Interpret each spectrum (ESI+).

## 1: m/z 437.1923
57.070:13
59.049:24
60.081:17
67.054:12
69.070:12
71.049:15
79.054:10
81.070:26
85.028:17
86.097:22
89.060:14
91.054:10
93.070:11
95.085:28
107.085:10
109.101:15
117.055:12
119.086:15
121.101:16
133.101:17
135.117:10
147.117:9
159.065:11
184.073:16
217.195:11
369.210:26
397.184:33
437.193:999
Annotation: Fragments with one fitting formula: 147.117 C11H15+, 135.117 C10H15+, 133.101 C10H13+, 121.101 C9H13+, 119.086 C9H11+, 117.055 C5H9O3+, 109.101 C8H13+, 107.085 C8H11+, 95.085 C7H11+, 93.070 C7H9+, 91.054 C7H7+, 89.060 C4H9O2+, 86.097 C5H12N+, 85.028 C4H5O2+, 81.070 C6H9+, 79.054 C6H7+, 71.049 C4H7O+, 69.070 C5H9+, 67.054 C5H7+, 60.081 C3H10N+, 59.049 C3H7O+, 57.070 C4H9+. No formula scored well. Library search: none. tR 5.9 min.

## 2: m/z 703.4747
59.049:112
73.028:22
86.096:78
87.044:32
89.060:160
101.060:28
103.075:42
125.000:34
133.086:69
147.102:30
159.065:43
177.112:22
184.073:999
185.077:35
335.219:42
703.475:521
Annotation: Fragments with one fitting formula: 133.086 C6H13O3+, 89.060 C4H9O2+, 86.096 C5H12N+, 59.049 C3H7O+. No formula scored well. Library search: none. tR 8.7 min.

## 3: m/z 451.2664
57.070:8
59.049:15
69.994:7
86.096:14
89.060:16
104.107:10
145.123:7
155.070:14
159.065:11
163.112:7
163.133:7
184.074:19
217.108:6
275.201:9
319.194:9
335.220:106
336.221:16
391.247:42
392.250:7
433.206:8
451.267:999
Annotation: Precursor loses C2H4O2 to 391.247. Fragments with one fitting formula: 163.133 C8H19O3+, 155.070 C8H11O3+, 145.123 C8H17O2+, 104.107 C5H14NO+, 89.060 C4H9O2+, 86.096 C5H12N+, 59.049 C3H7O+, 57.070 C4H9+. No formula scored well. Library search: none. tR 6.8 min.

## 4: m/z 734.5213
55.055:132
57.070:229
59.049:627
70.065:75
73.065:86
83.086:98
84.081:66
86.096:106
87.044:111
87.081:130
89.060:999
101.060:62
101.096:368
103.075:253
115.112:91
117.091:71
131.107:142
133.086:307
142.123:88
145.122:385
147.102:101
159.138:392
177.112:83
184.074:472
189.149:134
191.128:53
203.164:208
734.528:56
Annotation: Fragments with one fitting formula: 159.138 C9H19O2+, 147.102 C7H15O3+, 145.122 C8H17O2+, 142.123 C8H16NO+, 133.086 C6H13O3+, 131.107 C7H15O2+, 117.091 C6H13O2+, 115.112 C7H15O+, 103.075 C5H11O2+, 101.096 C6H13O+, 101.060 C5H9O2+, 89.060 C4H9O2+, 87.081 C5H11O+, 87.044 C4H7O2+, 86.096 C5H12N+, 84.081 C5H10N+, 83.086 C6H11+, 73.065 C4H9O+, 70.065 C4H8N+, 59.049 C3H7O+, 57.070 C4H9+, 55.055 C4H7+. No formula scored well. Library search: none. tR 6.0 min.

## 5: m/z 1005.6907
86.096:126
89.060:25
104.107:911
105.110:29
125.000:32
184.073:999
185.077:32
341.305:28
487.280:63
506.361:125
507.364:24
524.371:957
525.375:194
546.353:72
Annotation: Fragments with one fitting formula: 104.107 C5H14NO+, 86.096 C5H12N+. No formula scored well. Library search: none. tR 7.2 min.

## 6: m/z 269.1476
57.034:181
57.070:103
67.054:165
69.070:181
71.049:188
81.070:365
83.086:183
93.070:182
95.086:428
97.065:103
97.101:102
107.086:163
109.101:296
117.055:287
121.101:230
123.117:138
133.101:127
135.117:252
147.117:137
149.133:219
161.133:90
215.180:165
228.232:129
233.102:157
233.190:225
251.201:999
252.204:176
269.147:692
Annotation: Fragments with one fitting formula: 123.117 C9H15+, 121.101 C9H13+, 117.055 C5H9O3+, 109.101 C8H13+, 107.086 C8H11+, 97.101 C7H13+, 97.065 C6H9O+, 95.086 C7H11+, 83.086 C6H11+, 81.070 C6H9+, 71.049 C4H7O+, 69.070 C5H9+, 67.054 C5H7+, 57.070 C4H9+, 57.034 C3H5O+. No formula scored well. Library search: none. tR 5.5 min.

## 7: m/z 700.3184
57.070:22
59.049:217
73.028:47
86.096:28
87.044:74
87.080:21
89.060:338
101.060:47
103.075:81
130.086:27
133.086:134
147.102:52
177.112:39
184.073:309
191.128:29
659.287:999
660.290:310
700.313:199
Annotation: Fragments with one fitting formula: 147.102 C7H15O3+, 133.086 C6H13O3+, 103.075 C5H11O2+, 89.060 C4H9O2+, 87.044 C4H7O2+, 59.049 C3H7O+. No formula scored well. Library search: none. tR 8.6 min.

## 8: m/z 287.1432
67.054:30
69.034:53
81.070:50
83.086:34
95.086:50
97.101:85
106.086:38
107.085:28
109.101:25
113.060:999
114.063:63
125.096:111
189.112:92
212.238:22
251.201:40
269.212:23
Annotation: Fragments with one fitting formula: 125.096 C8H13O+, 113.060 C6H9O2+, 97.101 C7H13+, 69.034 C4H5O+. No formula scored well. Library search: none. tR 5.3 min.

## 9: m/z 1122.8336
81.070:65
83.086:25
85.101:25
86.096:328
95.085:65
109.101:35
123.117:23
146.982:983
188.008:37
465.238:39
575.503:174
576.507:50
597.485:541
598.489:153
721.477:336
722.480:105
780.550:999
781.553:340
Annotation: Fragments with one fitting formula: 95.085 C7H11+, 86.096 C5H12N+, 81.070 C6H9+. No formula scored well. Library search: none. tR 8.2 min.

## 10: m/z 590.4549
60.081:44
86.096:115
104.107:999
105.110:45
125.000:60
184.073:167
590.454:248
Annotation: A weak lead: LPC O-24:2, C32H64NO6P, [M+H]+. tR 8.3 min.
Peaks: 590.454 precursor; 184.073 C5H15NO4P+; 125.000 C2H6O4P+; 104.107 C5H14NO+; 86.096 C5H12N+; 60.081 C3H10N+

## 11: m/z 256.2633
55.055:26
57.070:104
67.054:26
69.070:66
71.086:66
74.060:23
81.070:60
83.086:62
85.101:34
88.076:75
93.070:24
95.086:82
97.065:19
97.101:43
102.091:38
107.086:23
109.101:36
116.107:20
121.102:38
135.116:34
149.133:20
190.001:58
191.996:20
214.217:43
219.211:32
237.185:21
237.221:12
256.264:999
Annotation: Tentatively Palmitamide, CCCCCCCCCCCCCCCC(N)=O or a related isomer (C16H33NO, [M+H]+). tR 8.0 min.
Possible structures (probability): Palmitamide, CCCCCCCCCCCCCCCC(N)=O as [M+H]+ 0.58; hexadec-11-en-2-one, CCCCC=CCCCCCCCCC(C)=O as [M+NH4]+ 0.04; not listed 0.38
Peaks: 256.264 precursor; 214.217 C13H28NO+ (loss of C3H6); 135.116 C10H15+ (loss of C6H19NO); 121.102 C9H13+ (loss of C7H21NO); 116.107 C6H14NO+ (loss of C10H20); 109.101 C8H13+ (loss of C8H21NO); 107.086 C8H11+ (loss of C8H23NO); 102.091 C5H12NO+ (loss of C11H22); 97.101 C7H13+ (loss of C9H21NO); 97.065 C6H9O+ (loss of C10H25N); 95.086 C7H11+ (loss of C9H23NO); 93.070 C7H9+ (loss of C9H25NO); 88.076 C4H10NO+ (loss of C12H24); 85.101 C6H13+ (loss of C10H21NO); 83.086 C6H11+ (loss of C10H23NO); 81.070 C6H9+ (loss of C10H25NO); 74.060 C3H8NO+ (loss of C13H26); 71.086 C5H11+ (loss of C11H23NO); 69.070 C5H9+ (loss of C11H25NO); 67.054 C5H7+ (loss of C11H27NO); 57.070 C4H9+ (loss of C12H25NO); 55.055 C4H7+

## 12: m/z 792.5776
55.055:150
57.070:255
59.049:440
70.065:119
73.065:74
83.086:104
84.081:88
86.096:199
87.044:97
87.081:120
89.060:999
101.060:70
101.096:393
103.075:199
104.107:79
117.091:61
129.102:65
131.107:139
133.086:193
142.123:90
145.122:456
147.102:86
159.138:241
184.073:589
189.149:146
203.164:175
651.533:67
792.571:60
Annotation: Fragments with one fitting formula: 159.138 C9H19O2+, 147.102 C7H15O3+, 145.122 C8H17O2+, 142.123 C8H16NO+, 133.086 C6H13O3+, 131.107 C7H15O2+, 129.102 C6H13N2O+, 117.091 C6H13O2+, 104.107 C5H14NO+, 103.075 C5H11O2+, 101.096 C6H13O+, 101.060 C5H9O2+, 89.060 C4H9O2+, 87.081 C5H11O+, 87.044 C4H7O2+, 86.096 C5H12N+, 84.081 C5H10N+, 83.086 C6H11+, 73.065 C4H9O+, 70.065 C4H8N+, 59.049 C3H7O+, 57.070 C4H9+, 55.055 C4H7+. No formula scored well. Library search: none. tR 6.2 min.

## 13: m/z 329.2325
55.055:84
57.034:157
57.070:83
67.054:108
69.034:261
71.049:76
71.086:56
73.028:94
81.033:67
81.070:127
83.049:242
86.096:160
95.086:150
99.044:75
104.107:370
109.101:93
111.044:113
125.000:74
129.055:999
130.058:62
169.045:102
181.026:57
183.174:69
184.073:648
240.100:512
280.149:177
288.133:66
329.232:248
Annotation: Fragments with one fitting formula: 129.055 C6H9O3+, 111.044 C6H7O2+, 109.101 C8H13+, 104.107 C5H14NO+, 99.044 C5H7O2+, 95.086 C7H11+, 86.096 C5H12N+, 83.049 C5H7O+, 81.070 C6H9+, 81.033 C5H5O+, 73.028 C3H5O2+, 71.086 C5H11+, 71.049 C4H7O+, 69.034 C4H5O+, 67.054 C5H7+, 57.070 C4H9+, 57.034 C3H5O+, 55.055 C4H7+. No formula scored well. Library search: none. tR 6.4 min.

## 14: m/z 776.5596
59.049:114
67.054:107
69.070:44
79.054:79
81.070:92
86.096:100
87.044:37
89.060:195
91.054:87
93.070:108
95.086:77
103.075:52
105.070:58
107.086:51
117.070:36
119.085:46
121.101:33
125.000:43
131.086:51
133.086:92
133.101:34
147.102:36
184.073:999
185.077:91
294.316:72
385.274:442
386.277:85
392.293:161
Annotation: Tentative composition C45H79NO7P+. Likely class: Glycerophospholipids. tR 8.3 min.
Peaks: 392.293 C20H43NO4P+; 385.274 C25H37O3+; 294.316 C20H40N+; 184.073 C5H15NO4P+; 131.086 C10H11+; 125.000 C2H6O4P+; 119.085 C9H11+; 107.086 C8H11+; 105.070 C8H9+; 103.075 C5H11O2+; 95.086 C7H11+; 93.070 C7H9+; 91.054 C7H7+; 86.096 C5H12N+; 81.070 C6H9+; 79.054 C6H7+; 69.070 C5H9+; 67.054 C5H7+; 59.049 C3H7O+

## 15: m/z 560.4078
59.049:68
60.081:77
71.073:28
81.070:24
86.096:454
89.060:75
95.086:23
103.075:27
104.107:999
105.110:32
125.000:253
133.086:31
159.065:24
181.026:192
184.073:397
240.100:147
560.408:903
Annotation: Likely formula C30H58NO6P ([M+H]+, ion C30H59NO6P+). Likely class: Glycerophospholipids. tR 7.7 min.
Peaks: 560.408 precursor; 240.100 C8H19NO5P+; 184.073 C5H15NO4P+; 181.026 C5H10O5P+; 125.000 C2H6O4P+; 104.107 C5H14NO+; 86.096 C5H12N+; 60.081 C3H10N+; 59.049 C3H7O+

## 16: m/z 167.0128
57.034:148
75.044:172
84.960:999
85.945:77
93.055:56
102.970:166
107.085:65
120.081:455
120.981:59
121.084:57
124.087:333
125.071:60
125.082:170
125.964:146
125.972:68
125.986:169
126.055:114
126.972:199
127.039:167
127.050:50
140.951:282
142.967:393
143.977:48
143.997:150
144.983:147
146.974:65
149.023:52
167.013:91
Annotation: Reads as inorganic or metal-containing ion. tR 7.3 min.

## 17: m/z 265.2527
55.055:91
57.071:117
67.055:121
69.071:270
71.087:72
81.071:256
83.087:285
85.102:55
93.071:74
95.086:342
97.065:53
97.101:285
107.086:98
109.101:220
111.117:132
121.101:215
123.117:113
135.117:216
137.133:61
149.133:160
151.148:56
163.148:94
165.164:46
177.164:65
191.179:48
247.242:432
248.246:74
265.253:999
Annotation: Ion formula C18H33O+; adduct and structure open. Likely class: Fatty Acyls. tR 7.4 min.
Peaks: 265.253 precursor; 247.242 C18H31+ (loss of H2O); 191.179 C14H23+ (loss of C4H10O); 177.164 C13H21+ (loss of C5H12O); 165.164 C12H21+ (loss of C6H12O); 163.148 C12H19+ (loss of C6H14O); 151.148 C11H19+ (loss of C7H14O); 149.133 C11H17+ (loss of C7H16O); 137.133 C10H17+ (loss of C8H16O); 135.117 C10H15+ (loss of C8H18O); 123.117 C9H15+ (loss of C9H18O); 121.101 C9H13+ (loss of C9H20O); 111.117 C8H15+ (loss of C10H18O); 109.101 C8H13+ (loss of C10H20O); 107.086 C8H11+ (loss of C10H22O); 97.101 C7H13+ (loss of C11H20O); 97.065 C6H9O+ (loss of C12H24); 95.086 C7H11+ (loss of C11H22O); 83.087 C6H11+ (loss of C12H22O)

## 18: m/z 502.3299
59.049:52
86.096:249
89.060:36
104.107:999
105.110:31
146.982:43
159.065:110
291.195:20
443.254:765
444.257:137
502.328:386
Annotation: Likely formula C24H50NO6P ([M+Na]+, ion C24H50NNaO6P+). Likely class: Glycerophospholipids. tR 6.8 min.
Peaks: 502.328 precursor; 443.254 C21H41NaO6P+ (loss of C3H9N); 146.982 C2H5NaO4P+; 104.107 C5H14NO+; 86.096 C5H12N+; 59.049 C3H7O+

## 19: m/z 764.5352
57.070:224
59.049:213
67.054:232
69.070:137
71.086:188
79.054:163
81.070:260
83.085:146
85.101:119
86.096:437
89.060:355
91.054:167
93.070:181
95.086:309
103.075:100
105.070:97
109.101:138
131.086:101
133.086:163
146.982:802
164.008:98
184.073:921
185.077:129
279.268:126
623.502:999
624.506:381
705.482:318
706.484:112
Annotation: Fragments with one fitting formula: 133.086 C6H13O3+, 131.086 C10H11+, 109.101 C8H13+, 105.070 C8H9+, 103.075 C5H11O2+, 95.086 C7H11+, 93.070 C7H9+, 91.054 C7H7+, 89.060 C4H9O2+, 86.096 C5H12N+, 85.101 C6H13+, 83.085 C6H11+, 81.070 C6H9+, 79.054 C6H7+, 71.086 C5H11+, 69.070 C5H9+, 67.054 C5H7+, 59.049 C3H7O+, 57.070 C4H9+. No formula scored well. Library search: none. tR 8.6 min.

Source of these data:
Sample origin: Baboon
Mass spectrometer: Q Exactive
Study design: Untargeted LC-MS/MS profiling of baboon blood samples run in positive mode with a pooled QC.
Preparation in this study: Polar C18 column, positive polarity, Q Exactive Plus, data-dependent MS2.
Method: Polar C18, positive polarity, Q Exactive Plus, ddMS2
Material: blood
Project: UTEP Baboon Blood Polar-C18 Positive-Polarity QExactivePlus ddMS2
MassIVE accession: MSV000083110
